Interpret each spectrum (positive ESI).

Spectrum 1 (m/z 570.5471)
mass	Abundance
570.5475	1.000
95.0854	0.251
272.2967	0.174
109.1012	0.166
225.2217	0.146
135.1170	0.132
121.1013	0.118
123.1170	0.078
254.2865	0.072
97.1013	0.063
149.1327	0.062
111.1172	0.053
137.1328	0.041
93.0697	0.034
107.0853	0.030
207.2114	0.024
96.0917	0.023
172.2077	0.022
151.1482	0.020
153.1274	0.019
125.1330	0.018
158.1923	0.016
Small ions: 153.1274 C10H17O+, 151.1482 C11H19+, 149.1327 C11H17+, 137.1328 C10H17+, 135.1170 C10H15+, 125.1330 C9H17+, 123.1170 C9H15+, 121.1013 C9H13+, 111.1172 C8H15+, 109.1012 C8H13+, 107.0853 C8H11+, 97.1013 C7H13+, 95.0854 C7H11+, 93.0697 C7H9+. Retention 973 s.

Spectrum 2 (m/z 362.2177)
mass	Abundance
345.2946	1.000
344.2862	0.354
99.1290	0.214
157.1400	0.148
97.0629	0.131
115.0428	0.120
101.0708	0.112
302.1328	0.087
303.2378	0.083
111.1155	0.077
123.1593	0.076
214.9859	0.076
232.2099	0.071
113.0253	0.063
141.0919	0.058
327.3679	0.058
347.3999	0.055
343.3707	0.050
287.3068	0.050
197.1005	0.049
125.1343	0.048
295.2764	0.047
The ion is C17H32NO7+. A better scan would help confirm this. Retention 975 s.

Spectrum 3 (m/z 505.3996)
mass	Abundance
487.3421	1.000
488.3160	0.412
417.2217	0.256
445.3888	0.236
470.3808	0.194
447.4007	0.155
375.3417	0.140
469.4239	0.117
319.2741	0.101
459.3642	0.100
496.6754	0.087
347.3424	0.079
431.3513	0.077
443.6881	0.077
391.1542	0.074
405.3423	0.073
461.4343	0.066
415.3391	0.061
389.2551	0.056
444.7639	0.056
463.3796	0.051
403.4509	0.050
Tentative composition C30H53N2O4+. A better scan would help confirm this. Retention 976 s.

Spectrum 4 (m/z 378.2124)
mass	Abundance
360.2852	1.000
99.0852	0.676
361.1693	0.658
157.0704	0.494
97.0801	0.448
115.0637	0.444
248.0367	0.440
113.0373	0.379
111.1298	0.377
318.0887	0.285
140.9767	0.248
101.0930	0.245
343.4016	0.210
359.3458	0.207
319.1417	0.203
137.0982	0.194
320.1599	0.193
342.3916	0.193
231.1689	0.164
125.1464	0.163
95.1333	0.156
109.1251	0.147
Tentative composition C17H32NO8+. A better scan would help confirm this. Retention 978 s.

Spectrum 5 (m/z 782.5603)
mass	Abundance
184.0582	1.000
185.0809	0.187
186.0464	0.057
Tentative composition C44H79NO8P+. What was isolated is the M+2 isotope of that ion. Retention 978 s.

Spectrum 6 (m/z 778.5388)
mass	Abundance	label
184.0600	1.000	C8H10NO4+
718.6294	0.066
207.9820	0.054
760.6351	0.048
Likely the lipid PC 36:6 (C44H76NO8P, [M+H]+). (p = 0.73). Retention 979 s.

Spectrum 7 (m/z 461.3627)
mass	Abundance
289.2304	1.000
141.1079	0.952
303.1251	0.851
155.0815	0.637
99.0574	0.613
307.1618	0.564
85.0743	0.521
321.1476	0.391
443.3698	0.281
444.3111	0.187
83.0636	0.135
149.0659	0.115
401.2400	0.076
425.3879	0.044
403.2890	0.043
Tentative composition C29H49O4+. A better scan would help confirm this. Some main peaks are unassigned, so the spectrum may be mixed. Retention 981 s.

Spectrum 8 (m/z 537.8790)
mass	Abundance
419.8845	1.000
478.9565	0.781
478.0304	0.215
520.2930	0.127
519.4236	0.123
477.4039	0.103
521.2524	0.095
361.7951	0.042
Reads as inorganic or metal-containing ion. A better scan would help confirm this. (p = 0.78). Retention 992 s.

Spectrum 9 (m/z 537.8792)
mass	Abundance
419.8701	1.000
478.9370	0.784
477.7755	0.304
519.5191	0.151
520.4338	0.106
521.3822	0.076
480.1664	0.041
Reads as inorganic or metal-containing ion. (p = 0.65). Retention 1012 s.

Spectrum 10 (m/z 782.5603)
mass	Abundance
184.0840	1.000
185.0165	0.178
Tentative composition C44H79NO8P+. What was isolated is the M+2 isotope of that ion. Retention 1018 s.

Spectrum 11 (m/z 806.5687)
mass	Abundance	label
184.0512	1.000	C12H8O2+•
746.6453	0.089
788.7714	0.042
Tentative composition C46H81NO8P+. A better scan would help confirm this. (p = 0.73). Retention 1019 s.

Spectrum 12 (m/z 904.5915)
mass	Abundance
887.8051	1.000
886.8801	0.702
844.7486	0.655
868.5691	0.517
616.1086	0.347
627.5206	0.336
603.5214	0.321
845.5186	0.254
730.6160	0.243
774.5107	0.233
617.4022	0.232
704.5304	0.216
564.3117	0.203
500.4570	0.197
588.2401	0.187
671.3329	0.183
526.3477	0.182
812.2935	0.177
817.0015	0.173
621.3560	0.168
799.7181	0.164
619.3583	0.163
Tentative composition C47H87NO13P+. A better scan would help confirm this. Retention 1023 s.

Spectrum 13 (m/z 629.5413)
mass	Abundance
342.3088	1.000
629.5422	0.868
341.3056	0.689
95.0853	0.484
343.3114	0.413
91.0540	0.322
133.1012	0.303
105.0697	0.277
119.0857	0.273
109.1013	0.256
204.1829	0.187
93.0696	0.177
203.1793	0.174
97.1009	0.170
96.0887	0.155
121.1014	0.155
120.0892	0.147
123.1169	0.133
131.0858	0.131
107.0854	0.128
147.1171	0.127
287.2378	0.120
Tentative composition C41H71O4+. Likely class: Glycerolipids. What was isolated is the M+2 isotope of that ion. (p = 0.84). Retention 1025 s.

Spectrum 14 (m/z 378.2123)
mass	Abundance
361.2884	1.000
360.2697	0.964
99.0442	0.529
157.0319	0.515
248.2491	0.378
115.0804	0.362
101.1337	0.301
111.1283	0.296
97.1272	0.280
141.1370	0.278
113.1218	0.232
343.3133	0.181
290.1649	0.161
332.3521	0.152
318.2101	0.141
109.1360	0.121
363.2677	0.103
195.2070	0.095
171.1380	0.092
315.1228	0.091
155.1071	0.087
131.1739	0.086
Small ions: 171.1380 C10H19O2+, 155.1071 C9H15O2+, 99.0442 C5H7O2+. Retention 1027 s.

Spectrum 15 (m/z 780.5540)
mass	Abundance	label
184.0492	1.000
720.5353	0.985	C42H75NO6P+ (C2H4O2 lost)
721.4944	0.417
596.5087	0.129
719.5114	0.088
Likely the lipid PC 36:5 (C44H78NO8P, [M+H]+). (p = 0.84). Retention 1035 s.

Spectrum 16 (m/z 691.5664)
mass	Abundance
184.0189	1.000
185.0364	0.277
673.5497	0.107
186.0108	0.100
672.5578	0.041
Reads as inorganic or metal-containing ion. A better scan would help confirm this. (p = 0.78). Retention 1036 s.

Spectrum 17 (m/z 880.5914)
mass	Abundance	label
556.5950	1.000
821.6046	0.317
862.8467	0.269
820.5364	0.244	C42H79NO12P+ (C3H8O lost)
718.7380	0.140
750.3174	0.106
863.6364	0.076
576.2660	0.073
599.6576	0.067
822.7006	0.063
717.9645	0.062
520.4276	0.060
844.7003	0.057
697.7659	0.055
597.5320	0.054
854.0109	0.051
711.7623	0.048
519.4540	0.045	C30H64O4P+
502.4042	0.045
557.6650	0.043
538.6390	0.040
Tentative composition C45H87NO13P+. (p = 0.59). Retention 1040 s.

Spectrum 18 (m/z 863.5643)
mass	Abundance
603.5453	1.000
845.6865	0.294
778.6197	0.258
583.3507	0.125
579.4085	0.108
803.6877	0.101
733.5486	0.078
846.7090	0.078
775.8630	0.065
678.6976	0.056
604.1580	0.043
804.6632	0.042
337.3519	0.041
Tentative composition C45H84O13P+. A better scan would help confirm this. Retention 1041 s.

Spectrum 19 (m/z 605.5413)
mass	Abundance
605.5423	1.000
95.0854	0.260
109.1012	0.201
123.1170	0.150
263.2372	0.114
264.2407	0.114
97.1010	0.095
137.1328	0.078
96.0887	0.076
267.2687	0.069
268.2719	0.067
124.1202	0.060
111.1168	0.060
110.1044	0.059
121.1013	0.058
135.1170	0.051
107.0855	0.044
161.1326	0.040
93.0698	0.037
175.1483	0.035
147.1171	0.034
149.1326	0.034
Small ions: 161.1326 C12H17+, 149.1326 C11H17+, 147.1171 C11H15+, 137.1328 C10H17+, 135.1170 C10H15+, 123.1170 C9H15+, 121.1013 C9H13+, 111.1168 C8H15+, 109.1012 C8H13+, 107.0855 C8H11+, 97.1010 C7H13+, 95.0854 C7H11+, 93.0698 C7H9+. Retention 1041 s.

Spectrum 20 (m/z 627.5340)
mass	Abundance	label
341.3055	1.000	C21H41O3+
95.0853	0.402	C7H11+
119.0855	0.292	C9H11+
627.5346	0.272	precursor
91.0540	0.236	C7H7+
133.1013	0.227	C10H13+
109.1012	0.225	C8H13+
105.0698	0.224	C8H9+
203.1798	0.221	C15H23+
93.0697	0.139	C7H9+
97.1010	0.123	C7H13+
131.0857	0.111	C10H11+
121.1012	0.104	C9H13+
123.1169	0.102	C9H15+
395.3158	0.101	C24H43O4+
147.1170	0.100	C11H15+
107.0854	0.091	C8H11+
117.0699	0.090	C9H9+
171.1173	0.078	C13H15+
145.1012	0.069	C11H13+
111.1167	0.068	C8H15+
161.1328	0.064	C12H17+
Tentative composition C41H71O4+. Retention 1044 s.

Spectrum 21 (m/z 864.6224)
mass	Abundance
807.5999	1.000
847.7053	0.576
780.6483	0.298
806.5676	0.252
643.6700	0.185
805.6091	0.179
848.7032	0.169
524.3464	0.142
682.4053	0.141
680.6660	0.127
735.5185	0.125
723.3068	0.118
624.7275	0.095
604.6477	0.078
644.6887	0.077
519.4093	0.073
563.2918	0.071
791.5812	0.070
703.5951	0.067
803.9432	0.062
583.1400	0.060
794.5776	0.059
Tentative composition C46H90NO11S+. A better scan would help confirm this. Retention 1049 s.

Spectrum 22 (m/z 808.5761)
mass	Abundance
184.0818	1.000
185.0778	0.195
Tentative composition C46H81NO8P+. What was isolated is the M+2 isotope of that ion. Retention 1051 s.

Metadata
Organism: Homo sapiens
MS platform: LTQ Velos ETD
This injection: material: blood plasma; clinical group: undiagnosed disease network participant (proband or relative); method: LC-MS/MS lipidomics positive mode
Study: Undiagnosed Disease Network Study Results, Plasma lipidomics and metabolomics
